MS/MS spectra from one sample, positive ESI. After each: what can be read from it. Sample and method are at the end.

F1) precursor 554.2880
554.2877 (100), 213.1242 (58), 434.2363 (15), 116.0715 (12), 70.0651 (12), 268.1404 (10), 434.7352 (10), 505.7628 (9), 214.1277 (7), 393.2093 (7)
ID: Fragments with one fitting formula: 116.0715 C5H10NO2+, 70.0651 C4H8N+. No formula scored well. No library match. RT 175 s.

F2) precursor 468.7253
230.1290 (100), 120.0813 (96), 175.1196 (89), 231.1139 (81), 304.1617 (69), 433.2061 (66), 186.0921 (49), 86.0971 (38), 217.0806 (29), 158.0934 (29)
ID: Fragments with one fitting formula: 120.0813 C8H10N+, 86.0971 C5H12N+. No formula scored well. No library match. RT 172 s.

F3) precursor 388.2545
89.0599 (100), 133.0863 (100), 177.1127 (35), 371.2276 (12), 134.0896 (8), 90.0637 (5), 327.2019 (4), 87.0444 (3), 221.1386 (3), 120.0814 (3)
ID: [M+NH4]+ of C16H34O9, probably Octaethylene glycol, OCCOCCOCCOCCOCCOCCOCCOCCO. RT 181 s.
Chance of each structure for C16H34O9 [M+NH4]+: Octaethylene glycol, OCCOCCOCCOCCOCCOCCOCCOCCO: 89%; none of these: 11%
Peak assignments: m/z 89.0599 C4H9O2+ (piece *CCOCCO); m/z 133.0863 C6H13O3+ (piece *CCOCCOCCO); m/z 177.1127 C8H17O4+ (piece *CCOCCOCCOCCO); m/z 327.2019 C14H31O8+ (piece *OCCOCCOCCOCCOCCOCCOCCO); m/z 371.2276 C16H35O9+

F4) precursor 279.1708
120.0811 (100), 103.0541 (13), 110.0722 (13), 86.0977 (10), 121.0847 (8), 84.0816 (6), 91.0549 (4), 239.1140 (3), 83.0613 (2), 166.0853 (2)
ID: Tentatively 2-[[(2S)-2-amino-3-phenylpropanoyl]amino]hexanoic acid, CCCCC(NC(=O)C(N)Cc1ccccc1)C(=O)O or a related isomer (C15H22N2O3, [M+H]+). RT 192 s.
Peak assignments: m/z 84.0816 C5H10N+; m/z 86.0977 C5H12N+; m/z 103.0541 C8H7+; m/z 120.0811 C8H10N+

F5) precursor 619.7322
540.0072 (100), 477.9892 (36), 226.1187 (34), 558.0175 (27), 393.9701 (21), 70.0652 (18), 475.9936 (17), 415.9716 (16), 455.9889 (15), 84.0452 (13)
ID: Fragments with one fitting formula: 84.0452 C4H6NO+, 70.0652 C4H8N+. No formula scored well. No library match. RT 176 s.

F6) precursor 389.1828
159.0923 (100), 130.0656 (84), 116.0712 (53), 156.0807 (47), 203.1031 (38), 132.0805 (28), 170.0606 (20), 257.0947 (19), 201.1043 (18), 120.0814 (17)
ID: [M+H]+ of C19H24N4O5; probably NC(Cc1c[nH]c2ccccc12)C(=O)NC(CO)C(=O)N1CCCC1C(=O)O or a near isomer. RT 175 s.
Chance of each structure for C19H24N4O5 [M+H]+: NC(Cc1c[nH]c2ccccc12)C(=O)NC(CO)C(=O)N1CCCC1C(=O)O: 78%; none of these: 22%
Peak assignments: m/z 116.0712 C5H10NO2+; m/z 120.0814 C8H10N+; m/z 130.0656 C9H8N+; m/z 132.0805 C9H10N+; m/z 156.0807 C11H10N+; m/z 159.0923 C10H11N2+; m/z 170.0606 C11H8NO+; m/z 203.1031 C8H15N2O4+; m/z 257.0947 C17H11N3+•

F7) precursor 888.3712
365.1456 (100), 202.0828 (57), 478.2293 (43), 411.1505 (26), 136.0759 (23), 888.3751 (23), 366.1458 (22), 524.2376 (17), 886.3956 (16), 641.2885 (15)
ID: Ion C39H54N9O15+, likely [M+H]+ of C39H53N9O15; structure open. RT 185 s.
Chance of each structure for C39H53N9O15 [M+H]+: CC(C)CC(NC(=O)C(Cc1ccc(O)cc1)NC(=O)C(CC(N)=O)NC(=O)C(N)CO)C(=O)NC(Cc1ccc(O)cc1)C(=O)NC(CC(=O)O)C(=O)NC(CC(N)=O)C(=O)O (in silico): 15%; none of these: 85%
Peak assignments: m/z 136.0759 C8H10NO+; m/z 888.3751 C39H54N9O15+ (precursor)

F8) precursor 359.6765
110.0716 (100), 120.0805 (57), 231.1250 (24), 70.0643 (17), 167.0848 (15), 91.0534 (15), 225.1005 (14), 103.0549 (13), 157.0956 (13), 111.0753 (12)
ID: Fragments with one fitting formula: 120.0805 C8H10N+, 103.0549 C8H7+, 70.0643 C4H8N+. No formula scored well. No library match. RT 172 s.

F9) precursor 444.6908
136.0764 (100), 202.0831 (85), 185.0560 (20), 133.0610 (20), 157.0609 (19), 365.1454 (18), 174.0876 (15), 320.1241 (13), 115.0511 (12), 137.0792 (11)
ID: Fragments with one fitting formula: 157.0609 C6H9N2O3+, 136.0764 C8H10NO+. No formula scored well. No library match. RT 183 s.

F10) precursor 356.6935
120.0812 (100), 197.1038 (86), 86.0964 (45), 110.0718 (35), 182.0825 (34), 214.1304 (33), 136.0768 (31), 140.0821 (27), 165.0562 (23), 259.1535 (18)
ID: Fragments with one fitting formula: 136.0768 C8H10NO+, 120.0812 C8H10N+, 86.0964 C5H12N+. No formula scored well. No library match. RT 188 s.

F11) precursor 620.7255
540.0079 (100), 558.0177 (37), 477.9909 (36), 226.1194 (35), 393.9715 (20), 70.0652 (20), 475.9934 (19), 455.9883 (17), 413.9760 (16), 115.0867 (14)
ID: Likely inorganic or metal-containing ion. A better scan would help confirm this. RT 178 s.

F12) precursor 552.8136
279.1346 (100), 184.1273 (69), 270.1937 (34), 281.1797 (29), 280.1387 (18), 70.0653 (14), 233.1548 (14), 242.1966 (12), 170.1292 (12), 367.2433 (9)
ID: Fragments with one fitting formula: 70.0653 C4H8N+. No formula scored well. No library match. RT 194 s.

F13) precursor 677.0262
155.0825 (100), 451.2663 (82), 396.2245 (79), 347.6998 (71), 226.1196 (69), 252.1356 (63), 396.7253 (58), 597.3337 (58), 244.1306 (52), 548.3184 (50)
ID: No formula scored well. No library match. RT 179 s.

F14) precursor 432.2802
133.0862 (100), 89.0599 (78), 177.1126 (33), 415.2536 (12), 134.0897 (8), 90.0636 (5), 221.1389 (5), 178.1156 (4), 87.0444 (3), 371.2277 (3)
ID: [M+NH4]+ of C18H38O10, probably Nonaethylene glycol, OCCOCCOCCOCCOCCOCCOCCOCCOCCO. Likely class: Organooxygen compounds. RT 189 s.
Chance of each structure for C18H38O10 [M+NH4]+: Nonaethylene glycol, OCCOCCOCCOCCOCCOCCOCCOCCOCCO: 88%; none of these: 12%
Peak assignments: m/z 89.0599 C4H9O2+ (piece *CCOCCO); m/z 133.0862 C6H13O3+ (piece *CCOCCOCCO); m/z 177.1126 C8H17O4+ (piece *CCOCCOCCOCCO); m/z 221.1389 C10H21O5+ (piece *CCOCCOCCOCCOCCO); m/z 415.2536 C18H39O10+

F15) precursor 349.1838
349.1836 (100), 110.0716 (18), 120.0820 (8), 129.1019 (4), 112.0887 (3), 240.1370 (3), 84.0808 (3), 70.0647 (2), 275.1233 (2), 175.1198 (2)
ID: Fragments with one fitting formula: 120.0820 C8H10N+, 84.0808 C5H10N+, 70.0647 C4H8N+. No formula scored well. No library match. RT 175 s.

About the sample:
Species: Homo sapiens
Acquired on: maXis
This injection: material: saliva; time: time point 2; method: Vials; extract: methanol
Dataset: SEED - Saliva Metabolomics
Keywords: SEED, Saliva
MassIVE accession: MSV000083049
